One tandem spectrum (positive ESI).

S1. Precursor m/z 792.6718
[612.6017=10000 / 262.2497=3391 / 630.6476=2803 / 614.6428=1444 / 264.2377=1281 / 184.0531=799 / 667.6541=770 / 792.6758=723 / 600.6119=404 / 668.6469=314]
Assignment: The ion is C48H90NO7+. A better scan would help confirm this. RT = 23.7 min

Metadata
Acquired on: LTQ Velos ETD
Sample: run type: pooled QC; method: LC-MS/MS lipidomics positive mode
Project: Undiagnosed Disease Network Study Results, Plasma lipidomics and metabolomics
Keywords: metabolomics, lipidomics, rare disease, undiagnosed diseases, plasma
